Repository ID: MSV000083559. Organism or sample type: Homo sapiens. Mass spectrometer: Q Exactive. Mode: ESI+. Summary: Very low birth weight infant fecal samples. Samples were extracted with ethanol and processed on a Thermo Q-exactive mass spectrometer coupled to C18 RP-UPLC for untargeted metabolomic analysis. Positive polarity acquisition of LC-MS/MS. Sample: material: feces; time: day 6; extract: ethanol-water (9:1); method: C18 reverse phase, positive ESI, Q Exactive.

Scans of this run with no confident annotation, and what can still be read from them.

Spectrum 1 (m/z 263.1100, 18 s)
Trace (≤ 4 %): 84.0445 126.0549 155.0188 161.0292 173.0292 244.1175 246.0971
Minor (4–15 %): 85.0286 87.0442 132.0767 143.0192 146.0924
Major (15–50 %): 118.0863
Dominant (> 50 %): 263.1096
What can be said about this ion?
Ion formula C9H20NaO7+; adduct and structure open. This ion alone may not settle the call.

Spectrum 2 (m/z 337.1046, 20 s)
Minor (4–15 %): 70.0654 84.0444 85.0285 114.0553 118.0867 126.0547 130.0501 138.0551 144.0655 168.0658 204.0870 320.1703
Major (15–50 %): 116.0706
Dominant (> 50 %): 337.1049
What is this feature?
Fragments with one fitting formula: 144.0655 C6H10NO3+, 130.0501 C5H8NO3+, 118.0867 C5H12NO2+, 116.0706 C5H10NO2+, 114.0553 C5H8NO2+, 85.0285 C4H5O2+, 84.0444 C4H6NO+, 70.0654 C4H8N+. Often a marker: 84.0444 (glutamate or glutamine fragment); isomers are possible.

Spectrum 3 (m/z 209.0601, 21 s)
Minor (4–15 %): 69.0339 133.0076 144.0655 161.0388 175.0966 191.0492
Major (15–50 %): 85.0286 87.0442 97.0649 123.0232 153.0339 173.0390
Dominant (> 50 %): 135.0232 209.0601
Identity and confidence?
Probably not a sample metabolite as such: calcium adduct ion, CaC8H13N2O2+.

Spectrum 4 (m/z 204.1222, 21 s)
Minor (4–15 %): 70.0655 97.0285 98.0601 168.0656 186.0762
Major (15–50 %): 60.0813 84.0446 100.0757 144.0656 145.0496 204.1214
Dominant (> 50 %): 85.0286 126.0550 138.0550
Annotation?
[M]+ of C9H18NO4; a weak lead is Acetylcarnitine, CC(=O)OC(CC(=O)O)C[N+](C)(C)C or something close to it.
Peak formulas, by exact mass: 60.0813 C3H10N+ loss of C6H8O4 | 70.0655 C4H8N+ loss of C5H10O4 | 84.0446 C4H6NO+ loss of C5H12O3 | 85.0286 C4H5O2+ loss of C5H13NO2 | 97.0285 C5H5O2+ loss of C4H13NO2 | 98.0601 C5H8NO+ loss of C4H10O3 | 100.0757 C5H10NO+ loss of C4H8O3 | 126.0550 C6H8NO2+ loss of C3H10O2 | 138.0550 C7H8NO2+ loss of C2H10O2 | 144.0656 C6H10NO3+ loss of C3H8O | 145.0496 C6H9O4+ loss of C3H9N | 204.1214 C9H18NO4+ precursor
Possible structures for C9H18NO4 [M+H]+ (probability): Acetylcarnitine, CC(=O)OC(CC(=O)O)C[N+](C)(C)C: 0.30 | other: 0.70

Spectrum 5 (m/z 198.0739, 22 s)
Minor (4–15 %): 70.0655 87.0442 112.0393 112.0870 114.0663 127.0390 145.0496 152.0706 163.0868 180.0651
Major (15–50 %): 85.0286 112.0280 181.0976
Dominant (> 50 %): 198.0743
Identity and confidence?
Fragments with one fitting formula: 87.0442 C4H7O2+, 85.0286 C4H5O2+, 70.0655 C4H8N+. Often a marker: 70.0655 (proline immonium); isomers are possible.

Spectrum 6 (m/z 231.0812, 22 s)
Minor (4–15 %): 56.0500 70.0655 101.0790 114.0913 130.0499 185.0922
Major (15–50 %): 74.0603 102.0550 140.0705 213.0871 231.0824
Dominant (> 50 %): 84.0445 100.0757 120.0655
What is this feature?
Fragments with one fitting formula: 130.0499 C5H8NO3+, 120.0655 C4H10NO3+, 102.0550 C4H8NO2+, 84.0445 C4H6NO+, 74.0603 C3H8NO+, 70.0655 C4H8N+, 56.0500 C3H6N+. Often a marker: 84.0445 (glutamate or glutamine fragment); isomers are possible. Tentative formulas, best first: C9H15N2O3S+ (81% of fragment height).

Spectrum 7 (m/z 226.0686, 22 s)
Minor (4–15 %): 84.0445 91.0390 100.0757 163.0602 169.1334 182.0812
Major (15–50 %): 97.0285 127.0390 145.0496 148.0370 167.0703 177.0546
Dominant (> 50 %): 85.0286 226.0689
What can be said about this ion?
Tentative composition C8H13NNaO5+. A better scan would help confirm this.
Peak formulas, by exact mass: 84.0445 C4H6NO+ loss of C4H7NaO4 | 85.0286 C4H5O2+ loss of C4H8NNaO3 | 91.0390 C3H7O3+ loss of C5H6NNaO2 | 97.0285 C5H5O2+ loss of C3H8NNaO3 | 100.0757 C5H10NO+ loss of C3H3NaO4 | 127.0390 C6H7O3+ loss of C2H6NNaO2 | 145.0496 C6H9O4+ loss of C2H4NNaO | 148.0370 C6H7NNaO2+ loss of C2H6O3 | 163.0602 C6H11O5+ loss of C2H2NNa | 226.0689 C8H13NNaO5+ precursor

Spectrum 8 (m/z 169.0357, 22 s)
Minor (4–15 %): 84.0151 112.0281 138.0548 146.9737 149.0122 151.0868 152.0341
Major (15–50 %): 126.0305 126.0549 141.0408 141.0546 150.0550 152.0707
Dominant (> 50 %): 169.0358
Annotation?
Tentative composition C5H5N4O3+.

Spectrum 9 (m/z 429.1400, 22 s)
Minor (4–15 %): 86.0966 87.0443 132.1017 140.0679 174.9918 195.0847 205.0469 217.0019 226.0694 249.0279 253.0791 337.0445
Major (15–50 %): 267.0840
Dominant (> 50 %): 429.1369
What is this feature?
Fragments with one fitting formula: 87.0443 C4H7O2+, 86.0966 C5H12N+. Often a marker: 86.0966 (leucine or isoleucine immonium); isomers are possible.

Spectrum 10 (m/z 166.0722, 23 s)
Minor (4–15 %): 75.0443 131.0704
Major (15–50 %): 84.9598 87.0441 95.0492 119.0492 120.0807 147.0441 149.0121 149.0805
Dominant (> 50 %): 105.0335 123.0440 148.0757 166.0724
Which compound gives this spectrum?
Tentative composition C6H8N5O+. This ion alone may not settle the call.

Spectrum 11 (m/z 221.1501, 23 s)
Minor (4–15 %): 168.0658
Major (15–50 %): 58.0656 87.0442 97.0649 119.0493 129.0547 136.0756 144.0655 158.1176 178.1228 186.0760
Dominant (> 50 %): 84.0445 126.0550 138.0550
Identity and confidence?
Tentative composition C9H21N2O4+.
Peak formulas, by exact mass: 58.0656 C3H8N+ loss of C6H13NO4 | 84.0445 C4H6NO+ loss of C5H15NO3 | 87.0442 C4H7O2+ loss of C5H14N2O2 | 97.0649 C6H9O+ loss of C3H12N2O3 | 119.0493 C8H7O+ loss of CH14N2O3 | 126.0550 C6H8NO2+ loss of C3H13NO2 | 129.0547 C6H9O3+ loss of C3H12N2O | 136.0756 C8H10NO+ loss of CH11NO3 | 144.0655 C6H10NO3+ loss of C3H11NO | 158.1176 C8H16NO2+ loss of CH5NO2

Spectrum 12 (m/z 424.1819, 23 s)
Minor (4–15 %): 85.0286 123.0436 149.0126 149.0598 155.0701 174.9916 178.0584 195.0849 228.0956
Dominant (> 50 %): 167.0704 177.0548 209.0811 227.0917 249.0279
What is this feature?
[M+NH4]+ of C17H26O11; a weak lead is COc1cc(C(O)C(CO)OC2OC(CO)C(O)C(O)C2O)cc(OC)c1O or something close to it.
Peak formulas, by exact mass: 85.0286 C4H5O2+ | 123.0436 C7H7O2+ | 149.0598 C9H9O2+ | 155.0701 C8H11O3+ | 167.0704 C9H11O3+ | 177.0548 C10H9O3+ | 209.0811 C11H13O4+ | 227.0917 C11H15O5+ loss of C6H15NO6
Possible structures for C17H26O11 [M+NH4]+ (probability): COc1cc(C(O)C(O)CO)cc(OC)c1OC1OC(CO)C(O)C(O)C1O: 0.15 | COc1cc(C(O)C(CO)OC2OC(CO)C(O)C(O)C2O)cc(OC)c1O: 0.13 | COc1cc(C(OC2OC(CO)C(O)C(O)C2O)C(O)CO)cc(OC)c1O: 0.12 | COc1cc(C(O)C(O)COC2OC(CO)C(O)C(O)C2O)cc(OC)c1O: 0.03 | other: 0.57

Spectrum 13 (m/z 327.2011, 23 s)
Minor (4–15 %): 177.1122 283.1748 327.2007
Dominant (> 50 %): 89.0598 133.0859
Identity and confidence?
Tentatively heptaethylene glycol, OCCOCCOCCOCCOCCOCCOCCO (C14H30O8, [M+H]+). Class: Organooxygen compounds.
Peak formulas, by exact mass: 89.0598 C4H9O2+ | 133.0859 C6H13O3+ loss of C8H18O5 | 177.1122 C8H17O4+ loss of C6H14O4 | 283.1748 C12H27O7+ loss of C2H4O | 327.2007 C14H31O8+ precursor
Possible structures for C14H30O8 [M+H]+ (probability): heptaethylene glycol, OCCOCCOCCOCCOCCOCCOCCO: 0.58 | other: 0.42

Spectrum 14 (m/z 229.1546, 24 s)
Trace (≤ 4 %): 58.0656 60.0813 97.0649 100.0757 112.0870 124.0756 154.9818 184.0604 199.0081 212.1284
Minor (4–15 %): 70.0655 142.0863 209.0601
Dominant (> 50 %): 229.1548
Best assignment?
Tentatively Tmap, CC(C(=O)N1CCCC1C(=O)[O-])[N+](C)(C)C (C11H21N2O3, [M]+). Class: Carboxylic acids and derivatives.
Peak formulas, by exact mass: 58.0656 C3H8N+ loss of C8H13NO3 | 60.0813 C3H10N+ loss of C8H11NO3 | 70.0655 C4H8N+ loss of C7H13NO3 | 97.0649 C6H9O+ loss of C5H12N2O2 | 100.0757 C5H10NO+ loss of C6H11NO2 | 124.0756 C7H10NO+ loss of C4H11NO2 | 142.0863 C7H12NO2+ loss of C4H9NO | 212.1284 C11H18NO3+ loss of NH3 | 229.1548 C11H21N2O3+ precursor
Possible structures for C11H20N2O3 [M]+ (probability): Tmap, CC(C(=O)N1CCCC1C(=O)[O-])[N+](C)(C)C: 0.64 | other: 0.36

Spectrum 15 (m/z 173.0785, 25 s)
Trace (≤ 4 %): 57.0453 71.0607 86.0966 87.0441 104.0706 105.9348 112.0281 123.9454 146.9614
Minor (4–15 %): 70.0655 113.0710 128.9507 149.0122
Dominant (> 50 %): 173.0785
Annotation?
Fragments with one fitting formula: 113.0710 C5H9N2O+, 104.0706 C4H10NO2+, 71.0607 C3H7N2+, 70.0655 C4H8N+, 57.0453 C2H5N2+. Often a marker: 70.0655 (proline immonium); isomers are possible.

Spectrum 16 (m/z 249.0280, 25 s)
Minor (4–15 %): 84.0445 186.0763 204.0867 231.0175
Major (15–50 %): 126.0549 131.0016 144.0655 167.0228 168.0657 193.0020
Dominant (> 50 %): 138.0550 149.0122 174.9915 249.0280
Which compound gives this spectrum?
Losses from the precursor: H2O to 231.0175. Fragments with one fitting formula: 144.0655 C6H10NO3+, 84.0445 C4H6NO+. Tentative formulas, best first: C8H10ClN2O5+ (79% of fragment height).

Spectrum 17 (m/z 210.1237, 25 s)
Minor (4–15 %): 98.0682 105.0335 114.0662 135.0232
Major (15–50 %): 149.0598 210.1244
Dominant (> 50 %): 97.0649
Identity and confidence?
Likely formula C10H15N3O2 ([M+H]+, ion C10H16N3O2+).
Peak formulas, by exact mass: 97.0649 C6H9O+ loss of C4H7N3O | 105.0335 C7H5O+ loss of C3H11N3O | 114.0662 C4H8N3O+ loss of C6H8O | 149.0598 C9H9O2+ loss of CH7N3 | 210.1244 C10H16N3O2+ precursor

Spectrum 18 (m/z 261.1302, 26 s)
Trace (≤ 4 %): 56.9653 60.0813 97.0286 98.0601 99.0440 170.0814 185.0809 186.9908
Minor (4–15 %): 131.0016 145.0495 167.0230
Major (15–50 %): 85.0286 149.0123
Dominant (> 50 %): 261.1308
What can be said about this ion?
Ion formula C10H22NaO6+; adduct and structure open. This ion alone may not settle the call.

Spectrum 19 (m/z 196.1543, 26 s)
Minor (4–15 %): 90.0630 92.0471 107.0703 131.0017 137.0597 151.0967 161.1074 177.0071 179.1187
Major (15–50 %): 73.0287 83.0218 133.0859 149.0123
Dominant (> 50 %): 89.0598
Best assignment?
Tentatively 2-[2-(2-Ethoxyethoxy)ethoxy]ethanol, CCOCCOCCOCCO (C8H18O4, [M+NH4]+).
Peak formulas, by exact mass: 73.0287 C3H5O2+ loss of C5H17NO2 | 89.0598 C4H9O2+ loss of C4H13NO2 | 107.0703 C4H11O3+ loss of C4H11NO | 133.0859 C6H13O3+ loss of C2H9NO | 151.0967 C6H15O4+ loss of C2H7N
Possible structures for C8H18O4 [M+NH4]+ (probability): 2-[2-(2-Ethoxyethoxy)ethoxy]ethanol, CCOCCOCCOCCO: 0.51 | other: 0.49

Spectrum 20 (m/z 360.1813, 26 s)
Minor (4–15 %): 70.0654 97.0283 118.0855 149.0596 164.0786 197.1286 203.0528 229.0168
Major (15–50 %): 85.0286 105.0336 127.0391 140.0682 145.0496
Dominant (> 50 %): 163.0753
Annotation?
[M+NH4]+ of C20H22O5; a weak lead is Di(propylene glycol) dibenzoate, CC(COCC(C)OC(=O)c1ccccc1)OC(=O)c1ccccc1 or something close to it. Class: Benzene and substituted derivatives. A better scan would help confirm this.
Peak formulas, by exact mass: 85.0286 C4H5O2+ | 97.0283 C5H5O2+ | 105.0336 C7H5O+ | 127.0391 C6H7O3+ | 145.0496 C6H9O4+ | 149.0596 C9H9O2+ | 163.0753 C10H11O2+ loss of C10H15NO3
Possible structures for C20H22O5 [M+NH4]+ (probability): Di(propylene glycol) dibenzoate, CC(COCC(C)OC(=O)c1ccccc1)OC(=O)c1ccccc1: 0.29 | 2-(2-benzoyloxypropoxy)propyl benzoate, CC(COC(=O)c1ccccc1)OCC(C)OC(=O)c1ccccc1: 0.15 | 2-(1-benzoyloxypropan-2-yloxy)propyl benzoate, CC(COC(=O)c1ccccc1)OC(C)COC(=O)c1ccccc1: 0.08 | 3-(3-benzoyloxypropoxy)propyl benzoate, O=C(OCCCOCCCOC(=O)c1ccccc1)c1ccccc1: 0.04 | other: 0.44

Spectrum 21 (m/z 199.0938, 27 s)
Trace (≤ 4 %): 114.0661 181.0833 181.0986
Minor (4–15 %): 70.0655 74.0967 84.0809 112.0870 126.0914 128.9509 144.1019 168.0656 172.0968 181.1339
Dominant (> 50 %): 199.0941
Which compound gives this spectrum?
Losses from the precursor: H2O to 181.0833. Fragments with one fitting formula: 70.0655 C4H8N+. Often a marker: 70.0655 (proline immonium); isomers are possible.

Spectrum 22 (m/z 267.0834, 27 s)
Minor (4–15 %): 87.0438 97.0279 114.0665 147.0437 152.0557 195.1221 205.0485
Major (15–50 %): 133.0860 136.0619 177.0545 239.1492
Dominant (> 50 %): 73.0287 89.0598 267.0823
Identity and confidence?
Tentative composition C11H16NaO6+. A better scan would help confirm this.
Peak formulas, by exact mass: 73.0287 C3H5O2+ loss of C8H11NaO4 | 87.0438 C4H7O2+ loss of C7H9NaO4 | 89.0598 C4H9O2+ loss of C7H7NaO4 | 97.0279 C5H5O2+ loss of C6H11NaO4 | 133.0860 C6H13O3+ loss of C5H3NaO3 | 147.0437 C9H7O2+ loss of C2H9NaO4 | 177.0545 C10H9O3+ loss of CH7NaO3 | 267.0823 C11H16NaO6+ precursor

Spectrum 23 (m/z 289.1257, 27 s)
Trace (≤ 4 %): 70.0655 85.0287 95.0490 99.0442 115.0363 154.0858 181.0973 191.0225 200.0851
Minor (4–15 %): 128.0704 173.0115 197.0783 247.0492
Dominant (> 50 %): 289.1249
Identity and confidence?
Fragments with one fitting formula: 85.0287 C4H5O2+, 70.0655 C4H8N+. Often a marker: 70.0655 (proline immonium); isomers are possible.

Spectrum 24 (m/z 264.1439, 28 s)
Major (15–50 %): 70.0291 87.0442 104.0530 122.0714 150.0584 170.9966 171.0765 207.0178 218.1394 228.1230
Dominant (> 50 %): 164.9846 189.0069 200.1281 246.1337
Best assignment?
Tentative composition C11H22NO6+.

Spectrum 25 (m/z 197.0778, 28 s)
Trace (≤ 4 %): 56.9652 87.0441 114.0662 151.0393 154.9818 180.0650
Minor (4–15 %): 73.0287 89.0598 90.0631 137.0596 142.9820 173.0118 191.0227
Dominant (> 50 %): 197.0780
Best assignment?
Tentative composition C8H14NaO4+. A better scan would help confirm this.

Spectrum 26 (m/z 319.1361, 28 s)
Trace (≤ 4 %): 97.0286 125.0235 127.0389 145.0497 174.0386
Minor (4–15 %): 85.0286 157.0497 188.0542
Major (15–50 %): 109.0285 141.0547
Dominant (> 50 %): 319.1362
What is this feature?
Fragments with one fitting formula: 85.0286 C4H5O2+. Tentative formulas, best first: C12H24NaO8+ (84% of fragment height).

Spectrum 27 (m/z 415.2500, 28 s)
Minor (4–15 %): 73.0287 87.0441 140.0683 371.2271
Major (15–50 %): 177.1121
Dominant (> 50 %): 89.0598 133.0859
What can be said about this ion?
Fragments with one fitting formula: 89.0598 C4H9O2+, 87.0441 C4H7O2+, 73.0287 C3H5O2+. Often a marker: 89.0598 (polyethylene glycol unit); isomers are possible. Tentative formulas, best first: C22H39O5S+ (80% of fragment height).

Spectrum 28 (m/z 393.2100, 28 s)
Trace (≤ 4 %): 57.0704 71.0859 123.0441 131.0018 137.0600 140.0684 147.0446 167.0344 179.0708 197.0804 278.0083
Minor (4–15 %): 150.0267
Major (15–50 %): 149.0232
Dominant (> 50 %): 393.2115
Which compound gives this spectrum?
Tentatively Octaethylene glycol, OCCOCCOCCOCCOCCOCCOCCOCCO (C16H34O9, [M+Na]+). This ion alone may not settle the call.
Peak formulas, by exact mass: 57.0704 C4H9+ | 71.0859 C5H11+ | 123.0441 C7H7O2+ | 137.0600 C8H9O2+ | 147.0446 C9H7O2+ | 149.0232 C8H5O3+ | 167.0344 C8H7O4+ | 179.0708 C10H11O3+ | 197.0804 C10H13O4+ loss of C6H21NaO5 | 393.2115 C16H34NaO9+ precursor

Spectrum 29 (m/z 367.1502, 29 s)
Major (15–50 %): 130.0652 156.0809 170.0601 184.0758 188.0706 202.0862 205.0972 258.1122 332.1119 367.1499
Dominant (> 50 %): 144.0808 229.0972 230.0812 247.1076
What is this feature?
Losses from the precursor: H2O + NH3 to 332.1119, C6H10O5 to 205.0972. Tentative formulas, best first: C17H23N2O7+ (93% of fragment height). If right, neutral C17H22N2O7, [M+H]+. Assuming C17H23N2O7+: main product ions: 332.1119 C17H18NO6+, 258.1122 C15H16NO3+, 247.1076 C13H15N2O3+, 230.0812 C13H12NO3+, 229.0972 C13H13N2O2+, 205.0972 C11H13N2O2+, 202.0862 C12H12NO2+, 188.0706 C11H10NO2+, 184.0758 C12H10NO+, 170.0601 C11H8NO+, 156.0809 C11H10N+, 144.0808 C10H10N+, 130.0652 C9H8N+.
